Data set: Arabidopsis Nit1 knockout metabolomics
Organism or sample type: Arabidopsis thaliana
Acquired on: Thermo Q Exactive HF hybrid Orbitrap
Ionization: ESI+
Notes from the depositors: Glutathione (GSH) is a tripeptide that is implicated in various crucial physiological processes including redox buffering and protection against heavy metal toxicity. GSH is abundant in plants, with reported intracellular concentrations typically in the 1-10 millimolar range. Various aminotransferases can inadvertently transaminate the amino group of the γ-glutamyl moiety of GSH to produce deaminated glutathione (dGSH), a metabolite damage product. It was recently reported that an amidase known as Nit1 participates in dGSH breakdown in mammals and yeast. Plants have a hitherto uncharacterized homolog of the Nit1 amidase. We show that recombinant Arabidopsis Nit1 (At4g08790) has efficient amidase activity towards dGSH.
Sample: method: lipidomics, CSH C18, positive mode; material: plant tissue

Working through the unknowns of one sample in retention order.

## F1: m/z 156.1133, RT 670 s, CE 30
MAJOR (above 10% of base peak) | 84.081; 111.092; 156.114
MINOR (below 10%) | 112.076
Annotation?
Ion C7H14N3O+, likely [M+H]+ of C7H13N3O; structure open.
Peak assignments: 84.081 C5H10N+ (loss of C2H4N2O) | 111.092 C6H11N2+ (loss of CH3NO) | 112.076 C6H10NO+ (loss of CH4N2) | 156.114 precursor

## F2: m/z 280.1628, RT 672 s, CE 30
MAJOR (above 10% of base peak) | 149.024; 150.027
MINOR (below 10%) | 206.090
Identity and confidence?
Tentatively Dibutyl phthalate, CCCCOC(=O)c1ccccc1C(=O)OCCCC or a related isomer (C16H22O4, [M+H]+). Class: Benzene and substituted derivatives. What was isolated is the M+1 isotope of that ion.

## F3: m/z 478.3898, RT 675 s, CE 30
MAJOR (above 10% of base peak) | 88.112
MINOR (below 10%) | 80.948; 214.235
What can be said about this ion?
Composition C29H52NO4+; not identified further. Class: Steroids and steroid derivatives.
Peak assignments: 88.112 C5H14N+

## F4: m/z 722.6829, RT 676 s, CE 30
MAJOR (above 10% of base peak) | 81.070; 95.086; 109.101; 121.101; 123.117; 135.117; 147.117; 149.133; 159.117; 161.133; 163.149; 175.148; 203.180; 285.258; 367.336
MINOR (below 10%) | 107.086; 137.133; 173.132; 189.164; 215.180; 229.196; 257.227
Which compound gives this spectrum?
Tentatively the lipid CE 22:2 (C49H84O2, [M+NH4]+).
Peak assignments: 81.070 C6H9+ | 95.086 C7H11+ | 107.086 C8H11+ | 109.101 C8H13+ | 121.101 C9H13+ | 123.117 C9H15+ | 135.117 C10H15+ | 137.133 C10H17+ | 147.117 C11H15+ | 149.133 C11H17+ | 159.117 C12H15+ | 161.133 C12H17+ | 163.149 C12H19+ | 173.132 C13H17+ | 175.148 C13H19+ | 189.164 C14H21+ | 203.180 C15H23+ | 215.180 C16H23+ | 229.196 C17H25+ | 257.227 C19H29+ | 285.258 C21H33+ | 367.336 C27H43+

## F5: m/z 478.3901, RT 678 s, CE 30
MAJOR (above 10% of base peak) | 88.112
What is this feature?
Best ion formula, uncertain: C29H52NO4+. Class: Steroids and steroid derivatives.
Peak assignments: 88.112 C5H14N+

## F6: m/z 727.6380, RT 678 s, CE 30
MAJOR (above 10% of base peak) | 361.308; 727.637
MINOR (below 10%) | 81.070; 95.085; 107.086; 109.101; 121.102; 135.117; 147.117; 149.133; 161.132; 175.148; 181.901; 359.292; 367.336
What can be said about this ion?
[M+Na]+ of C49H84O2; probably SE 27:2/22:1, CCCCCCCCC=CCCCCCCCCCCCC(=O)OC1CCC2(C)C(=CCC3C2CCC2(C)C(C(C)CCC=C(C)C)CCC32)C1 or a near isomer.
Peak assignments: 95.085 C7H11+ | 135.117 C10H15+ | 147.117 C11H15+ | 149.133 C11H17+ | 161.132 C12H17+ | 361.308 C22H42NaO2+ | 367.336 C27H43+ | 727.637 precursor
Structure candidates for C49H84O2 [M+Na]+, most likely first: SE 27:2/22:1, CCCCCCCCC=CCCCCCCCCCCCC(=O)OC1CCC2(C)C(=CCC3C2CCC2(C)C(C(C)CCC=C(C)C)CCC32)C1: 0.77 | other: 0.23

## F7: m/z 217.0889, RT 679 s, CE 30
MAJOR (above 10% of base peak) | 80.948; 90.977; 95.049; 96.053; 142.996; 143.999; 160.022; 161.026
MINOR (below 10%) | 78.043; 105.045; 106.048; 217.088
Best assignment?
Mass differences fit C4H8 to 161.026. By mass alone: 95.049 C6H7O+.

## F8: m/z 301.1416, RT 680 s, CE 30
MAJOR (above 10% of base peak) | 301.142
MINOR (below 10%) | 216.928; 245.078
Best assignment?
Composition C16H22NaO4+; not identified further.

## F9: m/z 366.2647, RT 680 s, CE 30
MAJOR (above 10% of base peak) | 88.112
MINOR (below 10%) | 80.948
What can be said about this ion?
Best ion formula, uncertain: C21H36NO4+.
Peak assignments: 88.112 C5H14N+

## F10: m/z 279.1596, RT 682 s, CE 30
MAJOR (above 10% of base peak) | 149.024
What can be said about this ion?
Tentatively Dibutyl phthalate, CCCCOC(=O)c1ccccc1C(=O)OCCCC or a related isomer (C16H22O4, [M+H]+). Class: Benzene and substituted derivatives.
Peak assignments: 149.024 C8H5O3+ (loss of C8H18O)
Structure candidates for C16H22O4 [M+H]+, most likely first: Dibutyl phthalate, CCCCOC(=O)c1ccccc1C(=O)OCCCC: 0.48 | Diisobutyl phthalate, CC(C)COC(=O)c1ccccc1C(=O)OCC(C)C: 0.07 | Octyl hydrogen phthalate, CCCCCCCCOC(=O)c1ccccc1C(=O)O: 0.05 | MEHP, CCCCC(CC)COC(=O)c1ccccc1C(=O)O: 0.04 | other: 0.36

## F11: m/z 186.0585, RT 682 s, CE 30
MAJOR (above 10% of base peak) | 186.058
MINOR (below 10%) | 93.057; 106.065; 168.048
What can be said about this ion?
Best ion formula, uncertain: C8H12NO2S+. The call may need more than this one scan.
Peak assignments: 93.057 C6H7N+• | 106.065 C7H8N+ (loss of CH4O2S) | 168.048 C8H10NOS+ (loss of H2O) | 186.058 precursor

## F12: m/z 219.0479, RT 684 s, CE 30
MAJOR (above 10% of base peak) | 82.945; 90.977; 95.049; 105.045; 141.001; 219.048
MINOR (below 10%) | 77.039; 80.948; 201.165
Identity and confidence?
[M+H]+ of C12H10O2S; probably Diphenylsulfone, O=S(=O)(c1ccccc1)c1ccccc1 or a near isomer. Class: Benzene and substituted derivatives.
Peak assignments: 77.039 C6H5+ (loss of C6H6O2S) | 95.049 C6H7O+ (loss of C6H4OS) | 141.001 C6H5O2S+ (loss of C6H6) | 219.048 precursor
Structure candidates for C12H10O2S [M+H]+, most likely first: Diphenylsulfone, O=S(=O)(c1ccccc1)c1ccccc1: 0.45 | other: 0.55

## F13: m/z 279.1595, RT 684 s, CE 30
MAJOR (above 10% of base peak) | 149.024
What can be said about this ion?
Tentatively Dibutyl phthalate, CCCCOC(=O)c1ccccc1C(=O)OCCCC or a related isomer (C16H22O4, [M+H]+). Class: Benzene and substituted derivatives.
Peak assignments: 149.024 C8H5O3+ (loss of C8H18O)
Structure candidates for C16H22O4 [M+H]+, most likely first: Dibutyl phthalate, CCCCOC(=O)c1ccccc1C(=O)OCCCC: 0.48 | Diisobutyl phthalate, CC(C)COC(=O)c1ccccc1C(=O)OCC(C)C: 0.07 | Octyl hydrogen phthalate, CCCCCCCCOC(=O)c1ccccc1C(=O)O: 0.05 | MEHP, CCCCC(CC)COC(=O)c1ccccc1C(=O)O: 0.04 | other: 0.36

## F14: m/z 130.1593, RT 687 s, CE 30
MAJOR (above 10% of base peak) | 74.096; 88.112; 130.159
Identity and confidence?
Composition C8H20N+; not identified further. Class: Organonitrogen compounds.
Peak assignments: 74.096 C4H12N+ (loss of C4H8) | 88.112 C5H14N+ (loss of C3H6) | 130.159 precursor

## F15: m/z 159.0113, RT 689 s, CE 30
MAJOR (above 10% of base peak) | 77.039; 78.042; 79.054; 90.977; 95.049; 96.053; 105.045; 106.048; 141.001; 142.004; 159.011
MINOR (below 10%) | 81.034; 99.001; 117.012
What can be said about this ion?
[M+H]+ of C6H6O3S: Benzenesulfonic acid, O=S(=O)(O)c1ccccc1. Much of the strong signal is not assigned to this ion.

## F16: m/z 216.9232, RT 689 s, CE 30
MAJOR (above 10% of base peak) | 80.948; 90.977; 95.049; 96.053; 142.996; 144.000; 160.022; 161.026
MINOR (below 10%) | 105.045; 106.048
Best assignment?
Probably not a sample metabolite as such: salt cluster ion, C2O2ClF3Na3+. The spectrum may be mixed.

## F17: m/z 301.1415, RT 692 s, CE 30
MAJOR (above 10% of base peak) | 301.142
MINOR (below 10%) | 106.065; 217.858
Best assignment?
Composition C16H22NaO4+; not identified further. A better scan would help confirm this.

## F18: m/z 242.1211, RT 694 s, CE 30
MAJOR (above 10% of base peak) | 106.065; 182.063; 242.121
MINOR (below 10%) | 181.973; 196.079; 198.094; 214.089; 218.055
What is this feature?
Best ion formula, uncertain: C12H20NO2S+. The call may need more than this one scan.
Peak assignments: 106.065 C7H8N+ (loss of C5H12O2S) | 182.063 C9H12NOS+ (loss of C3H8O) | 196.079 C10H14NOS+ (loss of C2H6O) | 214.089 C10H16NO2S+ (loss of C2H4) | 242.121 precursor

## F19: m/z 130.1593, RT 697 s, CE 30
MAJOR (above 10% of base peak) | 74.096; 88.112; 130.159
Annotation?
Composition C8H20N+; not identified further.
Peak assignments: 74.096 C4H12N+ (loss of C4H8) | 88.112 C5H14N+ (loss of C3H6) | 130.159 precursor

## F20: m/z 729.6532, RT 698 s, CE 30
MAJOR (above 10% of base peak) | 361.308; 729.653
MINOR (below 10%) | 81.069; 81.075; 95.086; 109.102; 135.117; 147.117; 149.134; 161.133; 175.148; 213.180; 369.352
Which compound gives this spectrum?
Tentatively the lipid CE 22:1 (C49H86O2, [M+Na]+).
Peak assignments: 81.069 C6H9+ | 95.086 C7H11+ | 109.102 C8H13+ | 135.117 C10H15+ | 147.117 C11H15+ | 149.134 C11H17+ | 161.133 C12H17+ | 361.308 C22H42NaO2+ | 369.352 C27H45+ | 729.653 precursor

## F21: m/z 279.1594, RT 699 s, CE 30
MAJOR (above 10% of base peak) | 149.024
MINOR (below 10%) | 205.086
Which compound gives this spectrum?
Tentatively Dibutyl phthalate, CCCCOC(=O)c1ccccc1C(=O)OCCCC or a related isomer (C16H22O4, [M+H]+). Class: Benzene and substituted derivatives.
Peak assignments: 149.024 C8H5O3+ (loss of C8H18O)
Structure candidates for C16H22O4 [M+H]+, most likely first: Dibutyl phthalate, CCCCOC(=O)c1ccccc1C(=O)OCCCC: 0.48 | Diisobutyl phthalate, CC(C)COC(=O)c1ccccc1C(=O)OCC(C)C: 0.07 | Octyl hydrogen phthalate, CCCCCCCCOC(=O)c1ccccc1C(=O)O: 0.05 | MEHP, CCCCC(CC)COC(=O)c1ccccc1C(=O)O: 0.04 | other: 0.36

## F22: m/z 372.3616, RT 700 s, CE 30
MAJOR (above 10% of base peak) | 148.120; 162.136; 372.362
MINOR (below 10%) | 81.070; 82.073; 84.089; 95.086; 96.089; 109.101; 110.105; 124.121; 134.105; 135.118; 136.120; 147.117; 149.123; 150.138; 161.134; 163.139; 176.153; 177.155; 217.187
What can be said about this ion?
By mass alone: 147.117 C11H15+, 109.101 C8H13+, 95.086 C7H11+, 81.070 C6H9+.
